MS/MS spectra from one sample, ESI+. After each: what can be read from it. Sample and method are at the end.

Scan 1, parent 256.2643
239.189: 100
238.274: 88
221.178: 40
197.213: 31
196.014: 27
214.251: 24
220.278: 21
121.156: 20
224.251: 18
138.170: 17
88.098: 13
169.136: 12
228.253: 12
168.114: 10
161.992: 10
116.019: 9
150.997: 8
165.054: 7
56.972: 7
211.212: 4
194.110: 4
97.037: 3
Ion formula probably C16H34NO+. This scan alone may not settle the call. Some main peaks are unassigned, so the spectrum may be mixed. RT = 33.0 min

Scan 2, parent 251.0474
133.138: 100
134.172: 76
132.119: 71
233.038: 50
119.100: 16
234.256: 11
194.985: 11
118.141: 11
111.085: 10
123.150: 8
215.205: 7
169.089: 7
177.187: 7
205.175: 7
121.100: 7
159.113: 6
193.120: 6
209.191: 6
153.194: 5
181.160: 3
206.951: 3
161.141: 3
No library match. Formula: undetermined. Neutral losses: H2O to 233.038, C4H8 to 194.985. RT = 33.0 min

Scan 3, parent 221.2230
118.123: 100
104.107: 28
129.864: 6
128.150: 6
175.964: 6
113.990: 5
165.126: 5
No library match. Formula: undetermined. By mass alone: 118.123 C6H16NO+, 104.107 C5H14NO+. Commonly read as 104.107 (choline), though other structures fit. RT = 33.1 min

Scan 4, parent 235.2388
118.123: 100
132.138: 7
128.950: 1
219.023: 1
Ion formula probably C12H31N2O2+. RT = 33.1 min.
Peak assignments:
- m/z 132.138 C7H18NO+ loss of C5H13NO
- m/z 118.123 C6H16NO+ loss of C6H15NO

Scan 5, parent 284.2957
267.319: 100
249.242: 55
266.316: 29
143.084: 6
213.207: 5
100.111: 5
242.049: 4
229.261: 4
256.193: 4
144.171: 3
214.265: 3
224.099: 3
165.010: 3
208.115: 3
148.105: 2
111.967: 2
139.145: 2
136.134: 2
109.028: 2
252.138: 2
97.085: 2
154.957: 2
Ion formula probably C18H38NO+. Some main peaks are unassigned, so the spectrum may be mixed. RT = 33.3 min

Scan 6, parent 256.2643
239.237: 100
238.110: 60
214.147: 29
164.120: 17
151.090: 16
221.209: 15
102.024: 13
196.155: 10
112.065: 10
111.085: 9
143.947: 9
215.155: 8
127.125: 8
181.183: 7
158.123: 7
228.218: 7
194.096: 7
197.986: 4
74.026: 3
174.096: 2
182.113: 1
Ion formula probably C16H34NO+. Some main peaks are unassigned, so the spectrum may be mixed. RT = 33.4 min

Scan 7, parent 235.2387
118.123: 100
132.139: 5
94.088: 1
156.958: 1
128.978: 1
Ion formula probably C12H31N2O2+. RT = 33.4 min.
Peak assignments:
- m/z 132.139 C7H18NO+ loss of C5H13NO
- m/z 118.123 C6H16NO+ loss of C6H15NO

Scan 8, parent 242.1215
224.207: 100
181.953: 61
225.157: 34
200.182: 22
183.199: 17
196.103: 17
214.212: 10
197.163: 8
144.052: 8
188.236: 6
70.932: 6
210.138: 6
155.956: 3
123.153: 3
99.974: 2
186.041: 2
Ion formula probably C12H20NO2S+. This scan alone may not settle the call. Some main peaks are unassigned, so the spectrum may be mixed. RT = 33.5 min

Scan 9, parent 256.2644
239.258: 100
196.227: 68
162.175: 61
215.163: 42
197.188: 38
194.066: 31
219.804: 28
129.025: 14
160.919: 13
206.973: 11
Ion formula probably C16H34NO+. This scan alone may not settle the call. Some main peaks are unassigned, so the spectrum may be mixed. RT = 33.6 min

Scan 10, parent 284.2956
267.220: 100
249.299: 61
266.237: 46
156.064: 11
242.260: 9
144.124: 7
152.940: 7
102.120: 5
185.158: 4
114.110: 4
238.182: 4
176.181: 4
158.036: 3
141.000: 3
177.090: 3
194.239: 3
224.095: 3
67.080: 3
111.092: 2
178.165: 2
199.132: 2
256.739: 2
Ion formula probably C18H38NO+. Some main peaks are unassigned, so the spectrum may be mixed. RT = 33.6 min

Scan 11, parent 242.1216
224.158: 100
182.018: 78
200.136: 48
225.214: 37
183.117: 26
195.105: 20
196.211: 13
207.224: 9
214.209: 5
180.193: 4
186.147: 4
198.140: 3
Ion formula probably C12H20NO2S+. This scan alone may not settle the call. Some main peaks are unassigned, so the spectrum may be mixed. RT = 33.7 min

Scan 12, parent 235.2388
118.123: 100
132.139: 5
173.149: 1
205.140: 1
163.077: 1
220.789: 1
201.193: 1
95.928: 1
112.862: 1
Ion formula probably C12H31N2O2+. RT = 33.8 min.
Peak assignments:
- m/z 132.139 C7H18NO+ loss of C5H13NO
- m/z 118.123 C6H16NO+ loss of C6H15NO

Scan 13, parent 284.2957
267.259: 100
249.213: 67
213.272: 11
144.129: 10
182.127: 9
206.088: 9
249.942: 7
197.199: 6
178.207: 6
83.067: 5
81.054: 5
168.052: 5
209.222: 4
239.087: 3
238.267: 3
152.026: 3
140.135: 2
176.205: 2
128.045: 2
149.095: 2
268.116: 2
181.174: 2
Ion formula probably C18H38NO+. Some main peaks are unassigned, so the spectrum may be mixed. RT = 33.8 min

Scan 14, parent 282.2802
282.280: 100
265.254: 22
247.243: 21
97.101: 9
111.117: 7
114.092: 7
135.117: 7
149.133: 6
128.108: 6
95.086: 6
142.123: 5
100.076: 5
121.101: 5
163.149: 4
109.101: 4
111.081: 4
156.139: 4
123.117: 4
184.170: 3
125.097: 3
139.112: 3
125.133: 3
Tentatively the lipid FA 18:1 amide (C18H35NO, [M+H]+). RT = 33.8 min.
Peak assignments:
- m/z 282.280 precursor
- m/z 265.254 C18H33O+ loss of NH3
- m/z 247.243 C18H31+ loss of H2O + NH3
- m/z 184.170 C11H22NO+ loss of C7H14
- m/z 156.139 C9H18NO+ loss of C9H18
- m/z 149.133 C11H17+ loss of C7H19NO
- m/z 142.123 C8H16NO+ loss of C10H20
- m/z 139.112 C9H15O+ loss of C9H21N
- m/z 135.117 C10H15+ loss of C8H21NO
- m/z 128.108 C7H14NO+ loss of C11H22
- m/z 125.133 C9H17+ loss of C9H19NO
- m/z 125.097 C8H13O+ loss of C10H23N
- m/z 123.117 C9H15+ loss of C9H21NO
- m/z 121.101 C9H13+ loss of C9H23NO
- m/z 114.092 C6H12NO+ loss of C12H24
- m/z 111.117 C8H15+ loss of C10H21NO
- m/z 111.081 C7H11O+ loss of C11H25N
- m/z 109.101 C8H13+ loss of C10H23NO
- m/z 100.076 C5H10NO+ loss of C13H26
- m/z 97.101 C7H13+ loss of C11H23NO
- m/z 95.086 C7H11+ loss of C11H25NO

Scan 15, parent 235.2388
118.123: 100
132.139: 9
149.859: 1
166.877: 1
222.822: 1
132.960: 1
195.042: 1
Ion formula probably C12H31N2O2+. RT = 34.0 min.
Peak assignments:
- m/z 132.139 C7H18NO+ loss of C5H13NO
- m/z 118.123 C6H16NO+ loss of C6H15NO

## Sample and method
Organism or sample type: Homo sapiens
Acquired on: LTQ Orbitrap Velos
Preparation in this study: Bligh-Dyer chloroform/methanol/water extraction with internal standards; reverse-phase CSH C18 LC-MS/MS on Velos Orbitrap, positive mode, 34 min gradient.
Material: cells
Treatment: mock infection
Strain: HEK293T-ACE2
Study: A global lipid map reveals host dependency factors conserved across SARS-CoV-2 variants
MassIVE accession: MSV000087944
